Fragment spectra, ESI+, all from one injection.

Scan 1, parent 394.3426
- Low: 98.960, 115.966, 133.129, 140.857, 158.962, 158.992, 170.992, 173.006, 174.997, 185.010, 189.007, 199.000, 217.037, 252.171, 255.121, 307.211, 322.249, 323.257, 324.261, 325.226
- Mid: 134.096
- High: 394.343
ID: Small ions: 134.096 C9H12N+. Formula: undetermined. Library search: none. Retention time: 3.1 min.

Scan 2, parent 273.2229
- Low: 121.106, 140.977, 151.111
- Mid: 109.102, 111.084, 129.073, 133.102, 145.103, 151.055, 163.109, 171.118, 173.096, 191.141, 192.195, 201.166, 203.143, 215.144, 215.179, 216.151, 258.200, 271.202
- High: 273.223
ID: Ion formula C19H29O+; adduct and structure open. This scan alone may not settle the call. Retention time: 2.7 min.

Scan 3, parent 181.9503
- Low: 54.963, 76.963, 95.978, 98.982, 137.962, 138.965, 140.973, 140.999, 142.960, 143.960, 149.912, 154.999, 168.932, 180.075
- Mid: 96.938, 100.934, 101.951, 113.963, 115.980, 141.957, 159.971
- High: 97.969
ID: Likely inorganic or metal-containing ion. This scan alone may not settle the call. Confidence 0.78. Retention time: 4.6 min.

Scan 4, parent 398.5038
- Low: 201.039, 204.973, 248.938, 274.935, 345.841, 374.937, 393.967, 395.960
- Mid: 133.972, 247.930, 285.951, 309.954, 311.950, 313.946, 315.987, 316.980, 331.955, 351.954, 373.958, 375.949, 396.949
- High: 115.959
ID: Likely inorganic or metal-containing ion. This scan alone may not settle the call. Confidence 0.75. Retention time: 5.2 min.

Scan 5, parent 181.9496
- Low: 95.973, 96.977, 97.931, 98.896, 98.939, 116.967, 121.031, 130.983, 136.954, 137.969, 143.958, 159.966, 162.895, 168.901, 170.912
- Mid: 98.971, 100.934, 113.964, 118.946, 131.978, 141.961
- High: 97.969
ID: Likely inorganic or metal-containing ion. Confidence 0.80. Retention time: 9.1 min.

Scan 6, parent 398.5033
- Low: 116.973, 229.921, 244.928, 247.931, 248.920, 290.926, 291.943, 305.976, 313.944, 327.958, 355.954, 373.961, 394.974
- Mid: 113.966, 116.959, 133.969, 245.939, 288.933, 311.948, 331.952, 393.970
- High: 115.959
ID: Likely inorganic or metal-containing ion. Confidence 0.80. Retention time: 9.1 min.

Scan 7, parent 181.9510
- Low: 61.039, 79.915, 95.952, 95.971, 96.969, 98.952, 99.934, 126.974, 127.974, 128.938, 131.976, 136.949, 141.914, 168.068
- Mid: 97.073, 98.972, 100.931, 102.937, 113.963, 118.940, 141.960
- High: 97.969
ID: Likely inorganic or metal-containing ion. Confidence 0.80. Retention time: 0.8 min.

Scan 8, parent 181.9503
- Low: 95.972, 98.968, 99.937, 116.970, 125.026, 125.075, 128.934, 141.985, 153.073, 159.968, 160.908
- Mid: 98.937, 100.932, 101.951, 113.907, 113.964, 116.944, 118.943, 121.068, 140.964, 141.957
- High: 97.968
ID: Likely inorganic or metal-containing ion. This scan alone may not settle the call. Confidence 0.78. Retention time: 8.6 min.

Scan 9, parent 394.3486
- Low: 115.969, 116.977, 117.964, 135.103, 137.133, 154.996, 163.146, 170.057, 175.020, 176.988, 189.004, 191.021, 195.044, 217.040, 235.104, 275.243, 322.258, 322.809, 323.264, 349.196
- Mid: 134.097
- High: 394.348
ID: Small ions: 137.133 C10H17+, 134.097 C9H12N+. Formula: undetermined. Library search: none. Retention time: 11.1 min.

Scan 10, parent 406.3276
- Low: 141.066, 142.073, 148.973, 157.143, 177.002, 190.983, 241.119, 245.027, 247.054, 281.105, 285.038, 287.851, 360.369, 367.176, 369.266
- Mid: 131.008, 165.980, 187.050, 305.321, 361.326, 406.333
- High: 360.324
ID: Neutral losses: CH2O2 to 360.324. Ranked ion formulas (unconfirmed): C20H44N3O5+, score 0.18. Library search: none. Retention time: 6.9 min.

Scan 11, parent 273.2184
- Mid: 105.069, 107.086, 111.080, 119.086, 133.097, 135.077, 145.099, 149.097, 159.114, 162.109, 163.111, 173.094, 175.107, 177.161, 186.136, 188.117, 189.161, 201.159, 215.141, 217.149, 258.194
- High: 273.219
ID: Ion formula C19H29O+; adduct and structure open. This scan alone may not settle the call. Much of the strong signal is not assigned to this ion. Retention time: 6.7 min.

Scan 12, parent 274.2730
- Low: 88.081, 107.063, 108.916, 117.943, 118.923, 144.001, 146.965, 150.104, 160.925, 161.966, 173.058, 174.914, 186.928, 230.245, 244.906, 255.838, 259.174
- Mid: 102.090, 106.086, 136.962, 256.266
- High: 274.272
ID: Tentative composition C16H36NO2+. Retention time: 6.0 min.

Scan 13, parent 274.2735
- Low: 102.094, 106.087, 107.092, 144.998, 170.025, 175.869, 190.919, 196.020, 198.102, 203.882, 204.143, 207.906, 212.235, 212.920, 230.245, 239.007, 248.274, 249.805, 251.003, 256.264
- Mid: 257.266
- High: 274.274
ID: Tentative composition C16H36NO2+. Retention time: 10.0 min.

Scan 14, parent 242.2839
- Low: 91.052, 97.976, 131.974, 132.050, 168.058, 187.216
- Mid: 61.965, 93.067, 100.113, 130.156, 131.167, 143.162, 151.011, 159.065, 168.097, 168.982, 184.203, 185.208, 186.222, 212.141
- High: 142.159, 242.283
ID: Ion formula C16H36N+; adduct and structure open. Retention time: 2.0 min.

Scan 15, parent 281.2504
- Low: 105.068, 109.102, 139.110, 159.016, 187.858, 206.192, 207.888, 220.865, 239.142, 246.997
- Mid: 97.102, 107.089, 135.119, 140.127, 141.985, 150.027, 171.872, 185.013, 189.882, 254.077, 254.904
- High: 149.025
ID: Small ions: 109.102 C8H13+, 97.102 C7H13+. Formula: undetermined. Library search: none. Retention time: 2.6 min.

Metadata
Acquired on: maXis
Sample metadata: method: organic extract, maXis; run type: blank
Dataset: Human dataset
